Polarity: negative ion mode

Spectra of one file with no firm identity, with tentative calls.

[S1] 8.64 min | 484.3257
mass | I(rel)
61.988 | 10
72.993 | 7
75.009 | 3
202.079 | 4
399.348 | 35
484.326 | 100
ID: Fragments with one fitting formula: 75.009 C2H3O3-, 72.993 C2HO3-. Formula: undetermined. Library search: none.

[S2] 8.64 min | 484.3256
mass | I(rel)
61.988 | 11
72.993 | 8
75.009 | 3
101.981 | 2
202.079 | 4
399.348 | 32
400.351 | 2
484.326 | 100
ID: Fragments with one fitting formula: 75.009 C2H3O3-, 72.993 C2HO3-. Formula: undetermined. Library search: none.

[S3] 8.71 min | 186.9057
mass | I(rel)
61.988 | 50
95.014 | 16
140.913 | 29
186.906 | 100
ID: Likely inorganic or metal-containing ion. This scan alone may not settle the call. Confidence 0.78.

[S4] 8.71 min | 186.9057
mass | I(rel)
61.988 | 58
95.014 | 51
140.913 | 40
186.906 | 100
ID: Likely inorganic or metal-containing ion. This scan alone may not settle the call. Confidence 0.78.

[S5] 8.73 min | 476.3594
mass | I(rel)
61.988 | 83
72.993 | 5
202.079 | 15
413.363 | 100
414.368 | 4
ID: Formula candidates: C25H50NO7- 0.83. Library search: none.

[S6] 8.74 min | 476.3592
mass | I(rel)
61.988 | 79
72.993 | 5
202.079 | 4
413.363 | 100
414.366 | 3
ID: Fragments with one fitting formula: 72.993 C2HO3-. Formula candidates: C25H50NO7- 0.86. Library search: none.

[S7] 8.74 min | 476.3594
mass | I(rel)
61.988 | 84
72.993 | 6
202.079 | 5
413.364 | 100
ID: Fragments with one fitting formula: 72.993 C2HO3-. Formula candidates: C25H50NO7- 0.89. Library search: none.

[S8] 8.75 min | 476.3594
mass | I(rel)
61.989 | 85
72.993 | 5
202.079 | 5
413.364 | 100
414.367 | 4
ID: Fragments with one fitting formula: 72.993 C2HO3-. Formula candidates: C25H50NO7- 0.84. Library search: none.

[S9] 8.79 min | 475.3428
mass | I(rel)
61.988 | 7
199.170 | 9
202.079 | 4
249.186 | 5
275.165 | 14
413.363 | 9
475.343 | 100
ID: Tentative composition C29H47O5-. Confidence 0.73.
Assigned peaks: 199.170 = C12H23O2- | 249.186 = C16H25O2- | 275.165 = C17H23O3- | 475.343 = C29H47O5- precursor

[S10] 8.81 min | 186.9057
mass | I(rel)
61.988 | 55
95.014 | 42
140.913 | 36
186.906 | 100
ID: Likely inorganic or metal-containing ion. This scan alone may not settle the call. Confidence 0.78.

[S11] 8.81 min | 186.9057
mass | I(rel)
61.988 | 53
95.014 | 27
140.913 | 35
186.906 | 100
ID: Likely inorganic or metal-containing ion. This scan alone may not settle the call. Confidence 0.78.

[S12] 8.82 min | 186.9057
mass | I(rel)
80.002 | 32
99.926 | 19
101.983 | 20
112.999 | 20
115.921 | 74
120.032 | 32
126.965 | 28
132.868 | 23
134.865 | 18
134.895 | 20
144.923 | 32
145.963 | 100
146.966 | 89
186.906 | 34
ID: Likely inorganic or metal-containing ion. Confidence 0.80.

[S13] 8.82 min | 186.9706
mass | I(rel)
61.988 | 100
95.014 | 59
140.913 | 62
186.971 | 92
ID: Likely inorganic or metal-containing ion. This scan alone may not settle the call. Confidence 0.78.

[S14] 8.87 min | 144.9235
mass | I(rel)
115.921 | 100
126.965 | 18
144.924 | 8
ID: Likely inorganic or metal-containing ion. Confidence 0.80.

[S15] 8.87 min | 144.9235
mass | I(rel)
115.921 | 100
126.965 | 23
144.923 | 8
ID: Likely inorganic or metal-containing ion. Confidence 0.80.

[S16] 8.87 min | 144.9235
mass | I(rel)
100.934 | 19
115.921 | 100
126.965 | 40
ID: Likely inorganic or metal-containing ion. Confidence 0.80.

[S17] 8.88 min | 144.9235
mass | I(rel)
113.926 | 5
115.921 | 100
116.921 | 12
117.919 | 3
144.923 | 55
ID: Likely inorganic or metal-containing ion. Confidence 0.80.

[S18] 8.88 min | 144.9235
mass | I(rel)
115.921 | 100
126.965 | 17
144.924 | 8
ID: Likely inorganic or metal-containing ion. Confidence 0.80.

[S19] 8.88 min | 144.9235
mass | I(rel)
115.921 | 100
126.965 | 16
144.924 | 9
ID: Likely inorganic or metal-containing ion. Confidence 0.80.

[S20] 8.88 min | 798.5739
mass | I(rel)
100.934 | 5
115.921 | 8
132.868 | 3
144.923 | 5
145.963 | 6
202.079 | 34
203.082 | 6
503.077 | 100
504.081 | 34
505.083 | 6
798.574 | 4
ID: The ion is C44H80NO11-. This scan alone may not settle the call. Much of the strong signal is not assigned to this ion.

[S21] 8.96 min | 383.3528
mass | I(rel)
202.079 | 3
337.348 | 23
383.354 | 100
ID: The ion is C24H47O3-. Likely class: Fatty Acyls. This scan alone may not settle the call. Confidence 0.98.
Assigned peaks: 337.348 = C23H45O- loss of CH2O2 | 383.354 = C24H47O3- precursor

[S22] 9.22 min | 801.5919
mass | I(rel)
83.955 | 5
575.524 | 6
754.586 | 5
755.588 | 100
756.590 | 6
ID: The ion is C44H82NO11-. The selected precursor is its M+1 isotope peak.

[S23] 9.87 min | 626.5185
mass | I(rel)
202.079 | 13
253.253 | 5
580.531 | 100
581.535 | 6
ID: Likely inorganic or metal-containing ion. Confidence 0.80.

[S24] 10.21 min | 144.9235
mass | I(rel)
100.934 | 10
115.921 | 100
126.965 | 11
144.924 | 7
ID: Likely inorganic or metal-containing ion. Confidence 0.80.

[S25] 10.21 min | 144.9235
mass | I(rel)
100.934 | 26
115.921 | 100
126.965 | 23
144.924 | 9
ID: Likely inorganic or metal-containing ion. Confidence 0.80.

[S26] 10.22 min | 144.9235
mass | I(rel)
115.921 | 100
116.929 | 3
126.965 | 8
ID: Likely iron adduct ion: FeC2HO4-. Confidence 0.96.

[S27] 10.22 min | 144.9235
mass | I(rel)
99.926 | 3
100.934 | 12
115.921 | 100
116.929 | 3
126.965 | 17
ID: Likely inorganic or metal-containing ion. Confidence 0.80.

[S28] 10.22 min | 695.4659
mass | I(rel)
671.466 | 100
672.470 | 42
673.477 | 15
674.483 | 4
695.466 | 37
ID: The ion is C39H68O8P-. This scan alone may not settle the call.

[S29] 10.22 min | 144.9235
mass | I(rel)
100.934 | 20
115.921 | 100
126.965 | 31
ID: Likely inorganic or metal-containing ion. Confidence 0.80.
